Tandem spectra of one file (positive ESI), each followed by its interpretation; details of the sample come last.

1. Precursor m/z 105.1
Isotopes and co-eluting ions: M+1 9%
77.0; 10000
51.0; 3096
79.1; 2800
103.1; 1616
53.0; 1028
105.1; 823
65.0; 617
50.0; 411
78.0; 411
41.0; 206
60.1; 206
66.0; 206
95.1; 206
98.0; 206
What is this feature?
Tentative composition C5H13S+. Observed at 0.6 min.
Possible structures for C5H12S [M+H]+ (probability): 3-Methyl-1-butanethiol, CC(C)CCS (0.23); 1-Pentanethiol, CCCCCS (0.13); 2-Methyl-1-butanethiol, CCC(C)CS (0.11); not listed (0.53)

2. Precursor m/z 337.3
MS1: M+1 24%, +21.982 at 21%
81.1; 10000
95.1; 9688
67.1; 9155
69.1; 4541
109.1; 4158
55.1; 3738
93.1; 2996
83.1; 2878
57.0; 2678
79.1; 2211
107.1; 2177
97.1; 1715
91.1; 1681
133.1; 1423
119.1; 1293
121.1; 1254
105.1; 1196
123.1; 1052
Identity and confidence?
Tentative composition C20H37N2O2+. Observed at 0.6 min.

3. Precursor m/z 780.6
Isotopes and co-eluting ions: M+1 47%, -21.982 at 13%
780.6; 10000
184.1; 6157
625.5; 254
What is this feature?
Tentative composition C43H84NNaO7P+. This ion alone may not settle the call. Observed at 0.8 min.

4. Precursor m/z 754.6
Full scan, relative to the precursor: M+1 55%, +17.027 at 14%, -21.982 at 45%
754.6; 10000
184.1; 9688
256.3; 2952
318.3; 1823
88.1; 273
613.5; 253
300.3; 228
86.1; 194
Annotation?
Tentative composition C43H81NO7P+. This spectrum alone may not be enough to confirm it. Observed at 0.8 min.

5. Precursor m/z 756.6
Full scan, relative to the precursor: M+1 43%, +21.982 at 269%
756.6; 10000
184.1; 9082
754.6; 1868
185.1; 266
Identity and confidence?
Ion formula C43H83NO7P+; adduct and structure open. This scan alone may not settle the call. Observed at 0.8 min.

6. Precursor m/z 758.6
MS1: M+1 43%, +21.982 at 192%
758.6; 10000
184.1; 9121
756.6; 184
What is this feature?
Tentative composition C43H85NO7P+. This scan alone may not settle the call. Observed at 0.8 min.

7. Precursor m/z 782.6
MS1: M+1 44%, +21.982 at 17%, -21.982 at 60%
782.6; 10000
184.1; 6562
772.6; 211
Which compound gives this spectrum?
Tentative composition C45H85NO7P+. This scan alone may not settle the call. Observed at 0.8 min.

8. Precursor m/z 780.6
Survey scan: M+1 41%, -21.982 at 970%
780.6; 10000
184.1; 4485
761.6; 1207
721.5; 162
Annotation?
Tentative composition C43H84NNaO7P+. This ion alone may not settle the call. Observed at 0.9 min.

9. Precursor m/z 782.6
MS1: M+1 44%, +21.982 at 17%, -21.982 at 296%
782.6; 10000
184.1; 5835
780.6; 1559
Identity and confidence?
Tentative composition C45H85NO7P+. This scan alone may not settle the call. Observed at 0.9 min.

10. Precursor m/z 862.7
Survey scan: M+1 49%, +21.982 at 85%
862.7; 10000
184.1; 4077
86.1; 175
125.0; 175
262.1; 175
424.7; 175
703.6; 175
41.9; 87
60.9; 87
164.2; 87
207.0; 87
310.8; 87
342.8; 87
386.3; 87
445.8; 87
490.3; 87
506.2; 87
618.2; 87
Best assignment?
Likely formula C51H92NO7P ([M+H]+, ion C51H93NO7P+). Observed at 0.9 min.

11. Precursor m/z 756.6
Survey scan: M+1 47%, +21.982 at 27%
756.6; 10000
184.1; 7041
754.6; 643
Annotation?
Ion formula C43H83NO7P+; adduct and structure open. This scan alone may not settle the call. Observed at 0.9 min.

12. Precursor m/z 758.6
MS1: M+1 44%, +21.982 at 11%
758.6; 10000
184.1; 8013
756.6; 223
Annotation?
Tentative composition C43H85NO7P+. This scan alone may not settle the call. Observed at 0.9 min.

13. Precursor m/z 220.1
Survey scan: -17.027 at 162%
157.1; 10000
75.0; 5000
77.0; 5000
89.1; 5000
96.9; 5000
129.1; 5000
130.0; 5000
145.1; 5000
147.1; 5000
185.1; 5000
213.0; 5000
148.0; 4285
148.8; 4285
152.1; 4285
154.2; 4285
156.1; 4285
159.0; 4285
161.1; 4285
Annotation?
Tentative composition C9H18NO5+. This spectrum alone may not be enough to confirm it. Observed at 0.9 min.

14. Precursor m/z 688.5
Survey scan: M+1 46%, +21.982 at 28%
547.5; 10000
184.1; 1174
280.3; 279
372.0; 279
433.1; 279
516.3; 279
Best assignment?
Tentative composition C38H75NO7P+. This scan alone may not settle the call. Observed at 1.1 min.

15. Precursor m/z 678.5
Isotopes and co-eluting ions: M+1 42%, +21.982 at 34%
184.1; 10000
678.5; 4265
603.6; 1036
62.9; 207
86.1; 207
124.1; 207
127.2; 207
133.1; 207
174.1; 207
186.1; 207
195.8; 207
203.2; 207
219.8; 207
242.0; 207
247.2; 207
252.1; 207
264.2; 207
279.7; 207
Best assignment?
Likely formula C37H76NO7P ([M+H]+, ion C37H77NO7P+). Likely class: Glycerophospholipids. This scan alone may not settle the call. Observed at 1.3 min.

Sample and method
Species: Homo sapiens
Instrument: ABI Sciex 6600 TripleTOF
Sample: material: breast cancer cells; strain: MCF-7; genotype: wild type; chromatography: Reversed phase; ACQUITY UPLC BEH Amide (100 x 2.1mm,1.7um)
Dataset: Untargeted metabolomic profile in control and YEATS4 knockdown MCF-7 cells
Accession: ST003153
